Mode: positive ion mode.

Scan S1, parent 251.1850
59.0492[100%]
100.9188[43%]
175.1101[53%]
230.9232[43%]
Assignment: Ion formula probably C12H27O5+. Some main peaks are unassigned, so the spectrum may be mixed. Elutes at 251 s. Collision energy 50.

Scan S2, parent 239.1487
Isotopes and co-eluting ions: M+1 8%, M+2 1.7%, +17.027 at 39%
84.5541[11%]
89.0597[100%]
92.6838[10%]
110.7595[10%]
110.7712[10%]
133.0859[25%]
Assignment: The ion is C10H23O6+. This scan alone may not settle the call. (p = 0.96). Elutes at 251 s. Collision energy 50.
Candidates for C10H22O6 [M+H]+, with the chance of each: pentaethylene glycol, OCCOCCOCCOCCOCCO (0.45) | none of these (0.55)

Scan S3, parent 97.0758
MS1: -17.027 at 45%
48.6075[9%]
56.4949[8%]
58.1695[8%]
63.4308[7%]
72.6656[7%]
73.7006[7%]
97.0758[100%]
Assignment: The ion is C5H9N2+. This scan alone may not settle the call. Elutes at 251 s. Collision energy 50.

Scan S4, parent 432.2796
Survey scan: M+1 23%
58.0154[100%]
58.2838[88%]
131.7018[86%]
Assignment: Ion formula probably C18H42NO10+. This scan alone may not settle the call. Some main peaks are unassigned, so the spectrum may be mixed. Elutes at 251 s. Collision energy 50.

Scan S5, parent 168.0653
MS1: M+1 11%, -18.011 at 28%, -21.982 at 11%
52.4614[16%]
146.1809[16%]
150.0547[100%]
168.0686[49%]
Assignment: Losses from the precursor: H2O to 150.0547. C8H10NO3+; most likely C8H9NO3 as [M+H]+. No structure assigned. This scan alone may not settle the call. (p = 0.84). Elutes at 251 s. Collision energy 50.
Candidates for C8H9NO3 [M+H]+, with the chance of each: Pyridoxal, Cc1ncc(CO)c(C=O)c1O (0.26) | none of these (0.74)

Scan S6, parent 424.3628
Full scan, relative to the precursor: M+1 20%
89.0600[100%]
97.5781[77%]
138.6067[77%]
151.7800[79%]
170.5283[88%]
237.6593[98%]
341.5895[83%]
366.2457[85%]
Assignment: Ion formula probably C22H50NO6+. This scan alone may not settle the call. Some main peaks are unassigned, so the spectrum may be mixed. Elutes at 251 s. Collision energy 50.

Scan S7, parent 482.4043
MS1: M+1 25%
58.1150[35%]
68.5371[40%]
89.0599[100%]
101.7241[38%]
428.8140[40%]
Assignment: Ion formula probably C25H56NO7+. This scan alone may not settle the call. Some main peaks are unassigned, so the spectrum may be mixed. Elutes at 251 s. Collision energy 50.

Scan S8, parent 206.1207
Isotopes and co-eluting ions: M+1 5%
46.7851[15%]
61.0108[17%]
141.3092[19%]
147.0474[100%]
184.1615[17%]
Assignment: Losses from the precursor: C3H9N to 147.0474. Peaks explained: 147.0474 C6H11O2S+, 61.0108 C2H5S+. Ion formula probably C9H20NO2S+. (p = 0.71). Elutes at 251 s. Collision energy 50.
Candidates for C9H20NO2S [M]+, with the chance of each: trimethyl(2-propan-2-ylsulfanylcarbonyloxyethyl)azanium, CC(C)SC(=O)OCC[N+](C)(C)C (0.10) | none of these (0.90)

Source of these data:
Acquired on: Thermo Orbitrap Exploris 240
This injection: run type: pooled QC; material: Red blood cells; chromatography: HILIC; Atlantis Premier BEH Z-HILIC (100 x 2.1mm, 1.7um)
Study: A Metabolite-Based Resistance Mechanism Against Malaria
